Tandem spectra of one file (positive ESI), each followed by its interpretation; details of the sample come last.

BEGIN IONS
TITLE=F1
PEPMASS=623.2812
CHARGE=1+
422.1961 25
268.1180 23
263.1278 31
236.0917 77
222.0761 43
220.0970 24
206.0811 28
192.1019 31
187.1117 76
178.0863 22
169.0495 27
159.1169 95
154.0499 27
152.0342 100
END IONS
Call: Fragments with one fitting formula: 159.1169 C12H15+. Tentative formulas, best first: C30H43N2O12+, score 0.12. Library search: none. Retention time: 273 s.

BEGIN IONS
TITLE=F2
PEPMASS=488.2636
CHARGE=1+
406.2014 11 C25H28NO4+ (loss of C2H10O3)
362.1598 10 C19H24NO6+
288.1229 10 C16H18NO4+
260.1281 15 C15H18NO3+
199.1116 9 C14H15O+
189.1273 11 C13H17O+
187.1117 79 C13H15O+
172.0883 30 C12H12O+•
161.1326 18 C12H17+
159.1169 100 C12H15+
154.0498 17 C7H8NO3+
147.0804 12 C10H11O+
131.0853 11 C10H11+
107.0855 41 C8H11+
END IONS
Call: Ion formula probably C27H38NO7+. Estimated probability 0.57. Retention time: 272 s.

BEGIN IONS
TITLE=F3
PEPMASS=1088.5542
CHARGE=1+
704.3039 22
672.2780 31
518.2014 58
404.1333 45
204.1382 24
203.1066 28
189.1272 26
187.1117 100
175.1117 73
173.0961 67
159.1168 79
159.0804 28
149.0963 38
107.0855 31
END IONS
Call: Fragments with one fitting formula: 159.1168 C12H15+, 149.0963 C10H13O+, 107.0855 C8H11+. No formula scored well. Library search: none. Retention time: 275 s.

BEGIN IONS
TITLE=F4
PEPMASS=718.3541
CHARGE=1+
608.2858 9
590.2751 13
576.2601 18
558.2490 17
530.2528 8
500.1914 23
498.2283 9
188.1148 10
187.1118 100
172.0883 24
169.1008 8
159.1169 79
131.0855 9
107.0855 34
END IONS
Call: Fragments with one fitting formula: 169.1008 C13H13+, 159.1169 C12H15+, 131.0855 C10H11+, 107.0855 C8H11+. No formula scored well. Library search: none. Retention time: 275 s.

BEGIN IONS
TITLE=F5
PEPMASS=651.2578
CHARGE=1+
526.1884 16 C28H32NO7S+
508.1798 18
480.1843 13 C23H30NO10+
462.1727 14 C24H30O7S+•
450.1214 33 C21H24NO8S+
448.1570 15 C23H28O7S+•
373.1522 13 C14H29O9S+
271.0842 13 C9H19O7S+
187.1118 87 C13H15O+
185.0961 22 C13H13O+
172.0883 26 C12H12O+•
169.1012 12 C13H13+
159.1169 100 C12H15+
107.0855 54 C8H11+
END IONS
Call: Ion formula probably C31H43N2O11S+. Estimated probability 0.56. Retention time: 274 s.

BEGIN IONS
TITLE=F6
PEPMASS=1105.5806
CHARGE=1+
704.3074 46 C29H52O19+•
690.2900 28
672.2801 43 C28H48O18+•
536.2106 37
518.2019 89
404.1338 32
204.1382 28
203.1069 32 C13H15O2+
187.1118 100 C13H15O+
175.1118 78 C12H15O+
173.0961 92 C12H13O+
159.1168 75 C12H15+
159.0806 30 C11H11O+
107.0856 38 C8H11+
END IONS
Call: Ion formula probably C54H89O23+. Estimated probability 0.57. Retention time: 275 s.
Candidates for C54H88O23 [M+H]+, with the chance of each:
  Songarosaponin D, CC1OC(OC2CCC3(C)C(CCC4(C)C3C=CC35OCC6(CCC(C)(C)CC63)C(O)CC45C)C2(C)CO)C(OC2OC(CO)C(O)C(O)C2O)C(OC2OC(CO)C(OC3OC(CO)C(O)C(O)C3O)C(O)C2O)C1O 10%
  none of these 90%

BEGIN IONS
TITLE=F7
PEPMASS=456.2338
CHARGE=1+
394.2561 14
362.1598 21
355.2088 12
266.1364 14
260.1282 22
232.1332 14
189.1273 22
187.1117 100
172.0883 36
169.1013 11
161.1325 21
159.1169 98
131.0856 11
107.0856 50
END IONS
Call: Fragments with one fitting formula: 169.1013 C13H13+, 161.1325 C12H17+, 159.1169 C12H15+, 131.0856 C10H11+, 107.0856 C8H11+. Tentative formulas, best first: C21H34N3O8+, score 0.21. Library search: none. Retention time: 274 s.

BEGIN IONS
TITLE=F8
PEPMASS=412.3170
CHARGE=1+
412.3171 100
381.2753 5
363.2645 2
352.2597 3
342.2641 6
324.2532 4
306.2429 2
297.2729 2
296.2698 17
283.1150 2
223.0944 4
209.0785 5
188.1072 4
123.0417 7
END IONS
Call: Mass differences fit CH5N to 381.2753. No formula scored well. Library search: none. Retention time: 275 s.

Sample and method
Organism or sample type: Streptomyces sp.
Mass spectrometer: Q Exactive
Material: culture extract
Time: 14 days
Extract: methanol
Medium: ISP-2 agar
Method: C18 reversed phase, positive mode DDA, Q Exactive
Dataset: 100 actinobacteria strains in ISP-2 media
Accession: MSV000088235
